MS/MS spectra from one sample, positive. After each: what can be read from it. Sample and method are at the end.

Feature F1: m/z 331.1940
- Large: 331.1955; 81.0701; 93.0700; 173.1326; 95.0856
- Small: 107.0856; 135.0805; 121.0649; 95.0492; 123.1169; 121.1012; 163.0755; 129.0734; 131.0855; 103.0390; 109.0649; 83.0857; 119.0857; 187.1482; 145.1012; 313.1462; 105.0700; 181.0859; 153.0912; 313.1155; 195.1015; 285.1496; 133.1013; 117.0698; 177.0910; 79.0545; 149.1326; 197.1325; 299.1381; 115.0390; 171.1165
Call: Candidate ion formulas, none certain: C17H31O4S+, score 0.40. Low-mass fragments fit 173.1326 C13H17+, 171.1165 C13H15+, 153.0912 C9H13O2+, 149.1326 C11H17+, 145.1012 C11H13+, 133.1013 C10H13+, 131.0855 C10H11+, 123.1169 C9H15+, 121.1012 C9H13+, 121.0649 C8H9O+, 119.0857 C9H11+, 117.0698 C9H9+, 115.0390 C5H7O3+, 109.0649 C7H9O+, 107.0856 C8H11+, 105.0700 C8H9+, 103.0390 C4H7O3+, 95.0856 C7H11+, 95.0492 C6H7O+, 93.0700 C7H9+, 83.0857 C6H11+, 81.0701 C6H9+, 79.0545 C6H7+. RT = 308 s

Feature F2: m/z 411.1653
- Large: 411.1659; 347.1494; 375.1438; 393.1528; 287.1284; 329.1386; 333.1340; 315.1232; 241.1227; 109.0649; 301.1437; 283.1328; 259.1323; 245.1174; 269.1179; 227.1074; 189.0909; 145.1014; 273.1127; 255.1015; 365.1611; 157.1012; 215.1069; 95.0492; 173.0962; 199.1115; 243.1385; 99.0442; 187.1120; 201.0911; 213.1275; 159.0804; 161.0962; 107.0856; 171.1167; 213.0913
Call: Tentatively Bruceine D, CC1=CC(=O)C(O)C2(C)C1CC1OC(=O)C(O)C3(O)C4(C)OCC13C2C(O)C4O or a related isomer (C20H26O9, [M+H]+). Confidence 0.69. RT = 319 s.
Peaks: 95.0492 = C6H7O+; 99.0442 = C5H7O2+; 107.0856 = C8H11+; 109.0649 = C7H9O+; 145.1014 = C11H13+; 157.1012 = C12H13+; 159.0804 = C11H11O+; 161.0962 = C11H13O+; 171.1167 = C13H15+; 173.0962 = C12H13O+; 187.1120 = C13H15O+; 189.0909 = C12H13O2+; 199.1115 = C14H15O+; 201.0911 = C13H13O2+; 213.0913 = C14H13O2+; 213.1275 = C15H17O+; 215.1069 = C14H15O2+; 227.1074 = C15H15O2+; 241.1227 = C16H17O2+; 243.1385 = C16H19O2+; 245.1174 = C15H17O3+; 259.1323 = C16H19O3+; 269.1179 = C17H17O3+; 273.1127 = C16H17O4+; 283.1328 = C18H19O3+; 287.1284 = C17H19O4+; 301.1437 = C18H21O4+; 315.1232 = C18H19O5+; 329.1386 = C19H21O5+; 333.1340 = C18H21O6+; 347.1494 = C19H23O6+; 375.1438 = C20H23O7+; 411.1659 = C20H27O9+ (precursor)

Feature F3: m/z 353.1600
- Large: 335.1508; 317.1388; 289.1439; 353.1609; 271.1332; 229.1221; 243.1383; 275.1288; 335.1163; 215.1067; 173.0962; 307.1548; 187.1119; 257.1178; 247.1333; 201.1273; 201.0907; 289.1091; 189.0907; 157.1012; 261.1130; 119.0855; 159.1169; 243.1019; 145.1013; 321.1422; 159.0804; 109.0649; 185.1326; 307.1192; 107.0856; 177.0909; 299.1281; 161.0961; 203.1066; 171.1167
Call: Likely formula C18H24O7 ([M+H]+, ion C18H25O7+). Confidence 0.92. RT = 311 s.
Peaks: 107.0856 = C8H11+; 109.0649 = C7H9O+; 119.0855 = C9H11+; 145.1013 = C11H13+; 157.1012 = C12H13+; 159.0804 = C11H11O+; 159.1169 = C12H15+; 161.0961 = C11H13O+; 171.1167 = C13H15+; 173.0962 = C12H13O+; 177.0909 = C11H13O2+; 185.1326 = C14H17+; 187.1119 = C13H15O+; 189.0907 = C12H13O2+; 201.0907 = C13H13O2+; 201.1273 = C14H17O+; 203.1066 = C13H15O2+; 215.1067 = C14H15O2+; 229.1221 = C15H17O2+; 243.1019 = C15H15O3+; 243.1383 = C16H19O2+; 247.1333 = C15H19O3+; 257.1178 = C16H17O3+; 261.1130 = C15H17O4+; 271.1332 = C17H19O3+; 275.1288 = C16H19O4+; 289.1439 = C17H21O4+; 299.1281 = C18H19O4+; 307.1548 = C17H23O5+; 317.1388 = C18H21O5+; 353.1609 = C18H25O7+ (precursor)

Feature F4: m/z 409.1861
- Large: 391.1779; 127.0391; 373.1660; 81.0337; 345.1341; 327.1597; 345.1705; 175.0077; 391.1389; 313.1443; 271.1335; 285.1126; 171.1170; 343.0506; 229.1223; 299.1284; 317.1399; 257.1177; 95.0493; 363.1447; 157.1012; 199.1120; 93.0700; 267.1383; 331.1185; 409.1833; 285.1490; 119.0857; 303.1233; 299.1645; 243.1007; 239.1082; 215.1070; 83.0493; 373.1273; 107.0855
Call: Likely formula C21H28O8 ([M+H]+, ion C21H29O8+). Confidence 0.88. RT = 333 s.
Peaks: 81.0337 = C5H5O+; 83.0493 = C5H7O+; 93.0700 = C7H9+; 95.0493 = C6H7O+; 107.0855 = C8H11+; 119.0857 = C9H11+; 127.0391 = C6H7O3+; 157.1012 = C12H13+; 171.1170 = C13H15+; 199.1120 = C14H15O+; 215.1070 = C14H15O2+; 229.1223 = C15H17O2+; 257.1177 = C16H17O3+; 267.1383 = C18H19O2+; 271.1335 = C17H19O3+; 285.1490 = C18H21O3+; 299.1284 = C18H19O4+; 299.1645 = C19H23O3+; 303.1233 = C17H19O5+; 313.1443 = C19H21O4+; 327.1597 = C20H23O4+; 331.1185 = C18H19O6+; 345.1341 = C19H21O6+; 345.1705 = C20H25O5+; 363.1447 = C19H23O7+; 373.1660 = C21H25O6+; 409.1833 = C21H29O8+ (precursor)

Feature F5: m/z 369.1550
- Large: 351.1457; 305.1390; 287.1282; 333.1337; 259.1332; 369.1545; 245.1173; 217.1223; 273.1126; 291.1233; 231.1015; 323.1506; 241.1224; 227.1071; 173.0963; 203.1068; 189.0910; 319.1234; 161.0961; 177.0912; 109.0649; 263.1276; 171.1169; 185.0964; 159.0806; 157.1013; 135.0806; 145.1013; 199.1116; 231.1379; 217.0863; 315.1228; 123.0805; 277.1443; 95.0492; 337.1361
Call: Likely formula C18H24O8 ([M+H]+, ion C18H25O8+). Confidence 0.96. RT = 299 s.
Peaks: 95.0492 = C6H7O+; 109.0649 = C7H9O+; 123.0805 = C8H11O+; 135.0806 = C9H11O+; 145.1013 = C11H13+; 157.1013 = C12H13+; 159.0806 = C11H11O+; 161.0961 = C11H13O+; 171.1169 = C13H15+; 173.0963 = C12H13O+; 177.0912 = C11H13O2+; 185.0964 = C13H13O+; 189.0910 = C12H13O2+; 199.1116 = C14H15O+; 203.1068 = C13H15O2+; 217.0863 = C13H13O3+; 217.1223 = C14H17O2+; 227.1071 = C15H15O2+; 231.1015 = C14H15O3+; 231.1379 = C15H19O2+; 241.1224 = C16H17O2+; 245.1173 = C15H17O3+; 259.1332 = C16H19O3+; 263.1276 = C15H19O4+; 273.1126 = C16H17O4+; 277.1443 = C16H21O4+; 287.1282 = C17H19O4+; 291.1233 = C16H19O5+; 305.1390 = C17H21O5+; 315.1228 = C18H19O5+; 333.1337 = C18H21O6+; 369.1545 = C18H25O8+ (precursor)

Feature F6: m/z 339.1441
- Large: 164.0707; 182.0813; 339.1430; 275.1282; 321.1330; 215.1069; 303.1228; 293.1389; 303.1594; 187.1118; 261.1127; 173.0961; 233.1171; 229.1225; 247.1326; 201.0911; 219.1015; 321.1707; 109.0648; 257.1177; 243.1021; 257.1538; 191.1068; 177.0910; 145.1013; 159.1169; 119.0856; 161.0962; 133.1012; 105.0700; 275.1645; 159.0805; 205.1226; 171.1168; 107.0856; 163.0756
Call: Likely formula C17H22O7 ([M+H]+, ion C17H23O7+). Confidence 0.80. RT = 326 s.
Peaks: 105.0700 = C8H9+; 107.0856 = C8H11+; 109.0648 = C7H9O+; 119.0856 = C9H11+; 133.1012 = C10H13+; 145.1013 = C11H13+; 159.0805 = C11H11O+; 159.1169 = C12H15+; 161.0962 = C11H13O+; 163.0756 = C10H11O2+; 171.1168 = C13H15+; 173.0961 = C12H13O+; 177.0910 = C11H13O2+; 187.1118 = C13H15O+; 191.1068 = C12H15O2+; 201.0911 = C13H13O2+; 205.1226 = C13H17O2+; 215.1069 = C14H15O2+; 219.1015 = C13H15O3+; 229.1225 = C15H17O2+; 233.1171 = C14H17O3+; 243.1021 = C15H15O3+; 247.1326 = C15H19O3+; 257.1177 = C16H17O3+; 261.1127 = C15H17O4+; 275.1282 = C16H19O4+; 293.1389 = C16H21O5+; 303.1228 = C17H19O5+; 321.1330 = C17H21O6+; 339.1430 = C17H23O7+ (precursor)

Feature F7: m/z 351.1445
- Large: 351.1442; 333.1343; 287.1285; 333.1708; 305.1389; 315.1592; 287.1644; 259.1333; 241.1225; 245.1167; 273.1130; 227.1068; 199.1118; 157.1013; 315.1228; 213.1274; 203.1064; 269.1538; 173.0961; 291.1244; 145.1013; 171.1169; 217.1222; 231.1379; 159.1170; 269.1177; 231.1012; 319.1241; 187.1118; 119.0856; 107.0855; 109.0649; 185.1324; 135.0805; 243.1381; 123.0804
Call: Likely formula C18H22O7 ([M+H]+, ion C18H23O7+). Confidence 0.87. RT = 334 s.
Peaks: 107.0855 = C8H11+; 109.0649 = C7H9O+; 119.0856 = C9H11+; 123.0804 = C8H11O+; 135.0805 = C9H11O+; 145.1013 = C11H13+; 157.1013 = C12H13+; 159.1170 = C12H15+; 171.1169 = C13H15+; 173.0961 = C12H13O+; 185.1324 = C14H17+; 187.1118 = C13H15O+; 199.1118 = C14H15O+; 203.1064 = C13H15O2+; 213.1274 = C15H17O+; 217.1222 = C14H17O2+; 227.1068 = C15H15O2+; 231.1012 = C14H15O3+; 231.1379 = C15H19O2+; 241.1225 = C16H17O2+; 243.1381 = C16H19O2+; 245.1167 = C15H17O3+; 259.1333 = C16H19O3+; 269.1177 = C17H17O3+; 273.1130 = C16H17O4+; 287.1285 = C17H19O4+; 305.1389 = C17H21O5+; 315.1228 = C18H19O5+; 333.1343 = C18H21O6+; 351.1442 = C18H23O7+ (precursor)

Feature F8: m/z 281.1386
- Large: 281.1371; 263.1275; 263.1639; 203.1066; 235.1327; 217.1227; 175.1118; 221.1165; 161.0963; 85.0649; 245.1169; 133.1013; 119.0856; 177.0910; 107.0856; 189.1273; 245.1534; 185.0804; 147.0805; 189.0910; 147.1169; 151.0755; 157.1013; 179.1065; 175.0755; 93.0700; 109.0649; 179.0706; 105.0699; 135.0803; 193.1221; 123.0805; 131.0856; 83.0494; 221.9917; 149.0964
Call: Likely formula C15H20O5 ([M+H]+, ion C15H21O5+). Confidence 0.82. RT = 343 s.
Peaks: 83.0494 = C5H7O+; 85.0649 = C5H9O+; 93.0700 = C7H9+; 105.0699 = C8H9+; 107.0856 = C8H11+; 109.0649 = C7H9O+; 119.0856 = C9H11+; 123.0805 = C8H11O+; 131.0856 = C10H11+; 133.1013 = C10H13+; 135.0803 = C9H11O+; 147.0805 = C10H11O+; 147.1169 = C11H15+; 149.0964 = C10H13O+; 151.0755 = C9H11O2+; 157.1013 = C12H13+; 161.0963 = C11H13O+; 175.0755 = C11H11O2+; 175.1118 = C12H15O+; 177.0910 = C11H13O2+; 179.0706 = C10H11O3+; 179.1065 = C11H15O2+; 185.0804 = C9H13O4+; 189.0910 = C12H13O2+; 189.1273 = C13H17O+; 193.1221 = C12H17O2+; 203.1066 = C13H15O2+; 217.1227 = C14H17O2+; 221.1165 = C13H17O3+; 235.1327 = C14H19O3+; 245.1169 = C15H17O3+; 263.1275 = C15H19O4+; 281.1371 = C15H21O5+ (precursor)

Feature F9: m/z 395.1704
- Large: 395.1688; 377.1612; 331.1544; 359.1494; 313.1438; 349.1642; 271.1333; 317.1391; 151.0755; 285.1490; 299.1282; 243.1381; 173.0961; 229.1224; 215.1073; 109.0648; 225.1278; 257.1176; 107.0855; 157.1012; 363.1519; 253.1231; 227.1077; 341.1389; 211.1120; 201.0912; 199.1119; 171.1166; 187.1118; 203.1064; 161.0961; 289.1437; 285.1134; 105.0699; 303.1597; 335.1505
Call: Likely formula C20H26O8 ([M+H]+, ion C20H27O8+). Likely class: Prenol lipids. Confidence 0.94. RT = 338 s.
Peaks: 105.0699 = C8H9+; 107.0855 = C8H11+; 109.0648 = C7H9O+; 151.0755 = C9H11O2+; 157.1012 = C12H13+; 161.0961 = C11H13O+; 171.1166 = C13H15+; 173.0961 = C12H13O+; 187.1118 = C13H15O+; 199.1119 = C14H15O+; 201.0912 = C13H13O2+; 203.1064 = C13H15O2+; 211.1120 = C15H15O+; 215.1073 = C14H15O2+; 225.1278 = C16H17O+; 227.1077 = C15H15O2+; 229.1224 = C15H17O2+; 243.1381 = C16H19O2+; 253.1231 = C17H17O2+; 257.1176 = C16H17O3+; 271.1333 = C17H19O3+; 285.1490 = C18H21O3+; 289.1437 = C17H21O4+; 299.1282 = C18H19O4+; 303.1597 = C18H23O4+; 313.1438 = C19H21O4+; 317.1391 = C18H21O5+; 331.1544 = C19H23O5+; 341.1389 = C20H21O5+; 349.1642 = C19H25O6+; 359.1494 = C20H23O6+; 395.1688 = C20H27O8+ (precursor)

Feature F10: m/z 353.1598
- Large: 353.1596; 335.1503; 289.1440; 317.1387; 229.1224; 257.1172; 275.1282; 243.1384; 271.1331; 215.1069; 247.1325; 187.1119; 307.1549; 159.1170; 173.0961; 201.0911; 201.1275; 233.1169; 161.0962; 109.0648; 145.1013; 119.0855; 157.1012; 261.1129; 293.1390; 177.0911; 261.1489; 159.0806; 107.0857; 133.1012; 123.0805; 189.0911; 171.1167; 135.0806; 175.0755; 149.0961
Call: Likely formula C18H24O7 ([M+H]+, ion C18H25O7+). Confidence 0.88. RT = 341 s.
Peaks: 107.0857 = C8H11+; 109.0648 = C7H9O+; 119.0855 = C9H11+; 123.0805 = C8H11O+; 133.1012 = C10H13+; 135.0806 = C9H11O+; 145.1013 = C11H13+; 149.0961 = C10H13O+; 157.1012 = C12H13+; 159.0806 = C11H11O+; 159.1170 = C12H15+; 161.0962 = C11H13O+; 171.1167 = C13H15+; 173.0961 = C12H13O+; 175.0755 = C11H11O2+; 177.0911 = C11H13O2+; 187.1119 = C13H15O+; 189.0911 = C12H13O2+; 201.0911 = C13H13O2+; 201.1275 = C14H17O+; 215.1069 = C14H15O2+; 229.1224 = C15H17O2+; 233.1169 = C14H17O3+; 243.1384 = C16H19O2+; 247.1325 = C15H19O3+; 257.1172 = C16H17O3+; 261.1129 = C15H17O4+; 261.1489 = C16H21O3+; 271.1331 = C17H19O3+; 275.1282 = C16H19O4+; 289.1440 = C17H21O4+; 293.1390 = C16H21O5+; 307.1549 = C17H23O5+; 317.1387 = C18H21O5+; 353.1596 = C18H25O7+ (precursor)

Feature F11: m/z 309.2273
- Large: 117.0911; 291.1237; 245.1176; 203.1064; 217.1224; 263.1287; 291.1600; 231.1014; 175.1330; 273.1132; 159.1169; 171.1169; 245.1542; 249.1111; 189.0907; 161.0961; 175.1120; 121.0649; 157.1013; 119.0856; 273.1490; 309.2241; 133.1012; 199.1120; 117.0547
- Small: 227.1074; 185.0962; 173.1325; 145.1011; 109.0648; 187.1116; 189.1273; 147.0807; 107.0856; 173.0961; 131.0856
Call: Likely formula C15H32O6 ([M+H]+, ion C15H33O6+). RT = 321 s

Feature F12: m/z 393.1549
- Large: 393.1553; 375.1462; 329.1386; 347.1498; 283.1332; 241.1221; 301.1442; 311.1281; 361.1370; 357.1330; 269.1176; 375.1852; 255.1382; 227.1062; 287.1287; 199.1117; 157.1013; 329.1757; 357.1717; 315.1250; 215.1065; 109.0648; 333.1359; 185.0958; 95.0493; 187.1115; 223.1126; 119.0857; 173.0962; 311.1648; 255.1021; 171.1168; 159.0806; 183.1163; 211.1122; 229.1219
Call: The ion is C20H25O8+. Confidence 1.00. RT = 313 s.
Peaks: 95.0493 = C6H7O+; 109.0648 = C7H9O+; 119.0857 = C9H11+; 157.1013 = C12H13+; 159.0806 = C11H11O+; 171.1168 = C13H15+; 173.0962 = C12H13O+; 183.1163 = C14H15+; 185.0958 = C13H13O+; 187.1115 = C13H15O+; 199.1117 = C14H15O+; 211.1122 = C15H15O+; 215.1065 = C14H15O2+; 223.1126 = C16H15O+; 227.1062 = C15H15O2+; 229.1219 = C15H17O2+; 241.1221 = C16H17O2+; 255.1021 = C16H15O3+; 255.1382 = C17H19O2+; 269.1176 = C17H17O3+; 283.1332 = C18H19O3+; 287.1287 = C17H19O4+; 301.1442 = C18H21O4+; 311.1281 = C19H19O4+; 329.1386 = C19H21O5+; 347.1498 = C19H23O6+; 357.1330 = C20H21O6+; 393.1553 = C20H25O8+ (precursor)

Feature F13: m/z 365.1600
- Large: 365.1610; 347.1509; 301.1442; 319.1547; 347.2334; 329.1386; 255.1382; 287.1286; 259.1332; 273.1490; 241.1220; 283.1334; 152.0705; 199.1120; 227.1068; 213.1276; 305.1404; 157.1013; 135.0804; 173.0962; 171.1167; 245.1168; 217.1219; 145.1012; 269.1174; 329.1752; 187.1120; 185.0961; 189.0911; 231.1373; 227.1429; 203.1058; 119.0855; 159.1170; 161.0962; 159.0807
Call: Likely formula C19H24O7 ([M+H]+, ion C19H25O7+). Confidence 0.88. RT = 342 s.
Peaks: 119.0855 = C9H11+; 135.0804 = C9H11O+; 145.1012 = C11H13+; 157.1013 = C12H13+; 159.0807 = C11H11O+; 159.1170 = C12H15+; 161.0962 = C11H13O+; 171.1167 = C13H15+; 173.0962 = C12H13O+; 185.0961 = C13H13O+; 187.1120 = C13H15O+; 189.0911 = C12H13O2+; 199.1120 = C14H15O+; 203.1058 = C13H15O2+; 213.1276 = C15H17O+; 217.1219 = C14H17O2+; 227.1068 = C15H15O2+; 227.1429 = C16H19O+; 231.1373 = C15H19O2+; 241.1220 = C16H17O2+; 245.1168 = C15H17O3+; 255.1382 = C17H19O2+; 259.1332 = C16H19O3+; 269.1174 = C17H17O3+; 273.1490 = C17H21O3+; 283.1334 = C18H19O3+; 287.1286 = C17H19O4+; 301.1442 = C18H21O4+; 319.1547 = C18H23O5+; 329.1386 = C19H21O5+; 365.1610 = C19H25O7+ (precursor)

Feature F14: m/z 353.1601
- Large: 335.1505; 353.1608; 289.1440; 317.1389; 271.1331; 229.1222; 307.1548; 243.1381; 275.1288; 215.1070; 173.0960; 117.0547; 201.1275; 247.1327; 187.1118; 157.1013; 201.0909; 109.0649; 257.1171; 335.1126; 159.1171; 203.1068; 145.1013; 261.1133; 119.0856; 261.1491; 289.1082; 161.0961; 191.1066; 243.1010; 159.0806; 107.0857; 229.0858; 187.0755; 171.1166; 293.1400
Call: Likely formula C18H24O7 ([M+H]+, ion C18H25O7+). Confidence 0.92. RT = 317 s.
Peaks: 107.0857 = C8H11+; 109.0649 = C7H9O+; 117.0547 = C5H9O3+; 119.0856 = C9H11+; 145.1013 = C11H13+; 157.1013 = C12H13+; 159.0806 = C11H11O+; 159.1171 = C12H15+; 161.0961 = C11H13O+; 171.1166 = C13H15+; 173.0960 = C12H13O+; 187.0755 = C12H11O2+; 187.1118 = C13H15O+; 191.1066 = C12H15O2+; 201.0909 = C13H13O2+; 201.1275 = C14H17O+; 203.1068 = C13H15O2+; 215.1070 = C14H15O2+; 229.1222 = C15H17O2+; 243.1010 = C15H15O3+; 243.1381 = C16H19O2+; 247.1327 = C15H19O3+; 257.1171 = C16H17O3+; 261.1133 = C15H17O4+; 261.1491 = C16H21O3+; 271.1331 = C17H19O3+; 275.1288 = C16H19O4+; 289.1082 = C16H17O5+; 289.1440 = C17H21O4+; 307.1548 = C17H23O5+; 317.1389 = C18H21O5+; 353.1608 = C18H25O7+ (precursor)

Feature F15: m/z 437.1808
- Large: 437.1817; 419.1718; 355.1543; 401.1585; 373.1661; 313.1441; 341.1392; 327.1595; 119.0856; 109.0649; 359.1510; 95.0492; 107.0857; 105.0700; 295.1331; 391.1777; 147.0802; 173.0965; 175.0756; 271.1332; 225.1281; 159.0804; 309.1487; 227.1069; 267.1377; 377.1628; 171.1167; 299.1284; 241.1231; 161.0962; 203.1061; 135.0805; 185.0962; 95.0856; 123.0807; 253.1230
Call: Likely formula C22H28O9 ([M+H]+, ion C22H29O9+). Confidence 0.86. RT = 339 s.
Peaks: 95.0492 = C6H7O+; 95.0856 = C7H11+; 105.0700 = C8H9+; 107.0857 = C8H11+; 109.0649 = C7H9O+; 119.0856 = C9H11+; 123.0807 = C8H11O+; 135.0805 = C9H11O+; 147.0802 = C10H11O+; 159.0804 = C11H11O+; 161.0962 = C11H13O+; 171.1167 = C13H15+; 173.0965 = C12H13O+; 175.0756 = C11H11O2+; 185.0962 = C13H13O+; 203.1061 = C13H15O2+; 225.1281 = C16H17O+; 227.1069 = C15H15O2+; 241.1231 = C16H17O2+; 253.1230 = C17H17O2+; 267.1377 = C18H19O2+; 271.1332 = C17H19O3+; 295.1331 = C19H19O3+; 299.1284 = C18H19O4+; 309.1487 = C20H21O3+; 313.1441 = C19H21O4+; 327.1595 = C20H23O4+; 341.1392 = C20H21O5+; 355.1543 = C21H23O5+; 373.1661 = C21H25O6+; 401.1585 = C22H25O7+; 437.1817 = C22H29O9+ (precursor)

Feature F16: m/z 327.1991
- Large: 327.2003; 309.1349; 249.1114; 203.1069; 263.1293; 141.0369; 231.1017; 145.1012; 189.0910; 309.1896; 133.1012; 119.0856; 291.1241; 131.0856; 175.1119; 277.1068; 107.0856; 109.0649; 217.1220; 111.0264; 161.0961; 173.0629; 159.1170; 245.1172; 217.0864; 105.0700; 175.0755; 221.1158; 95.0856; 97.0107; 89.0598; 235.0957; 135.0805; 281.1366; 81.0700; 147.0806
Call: The ion is C18H31O3S+. This scan alone may not settle the call. Confidence 0.92. RT = 331 s.
Peaks: 81.0700 = C6H9+; 95.0856 = C7H11+; 97.0107 = C5H5S+; 105.0700 = C8H9+; 107.0856 = C8H11+; 109.0649 = C7H9O+; 111.0264 = C6H7S+; 119.0856 = C9H11+; 131.0856 = C10H11+; 133.1012 = C10H13+; 135.0805 = C9H11O+; 141.0369 = C7H9OS+; 145.1012 = C11H13+; 147.0806 = C10H11O+; 159.1170 = C12H15+; 161.0961 = C11H13O+; 173.0629 = C8H13O2S+; 175.0755 = C11H11O2+; 175.1119 = C12H15O+; 309.1896 = C18H29O2S+; 327.2003 = C18H31O3S+ (precursor)

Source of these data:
Source given for the study: environmental samples
Mass spectrometer: Q Exactive
Study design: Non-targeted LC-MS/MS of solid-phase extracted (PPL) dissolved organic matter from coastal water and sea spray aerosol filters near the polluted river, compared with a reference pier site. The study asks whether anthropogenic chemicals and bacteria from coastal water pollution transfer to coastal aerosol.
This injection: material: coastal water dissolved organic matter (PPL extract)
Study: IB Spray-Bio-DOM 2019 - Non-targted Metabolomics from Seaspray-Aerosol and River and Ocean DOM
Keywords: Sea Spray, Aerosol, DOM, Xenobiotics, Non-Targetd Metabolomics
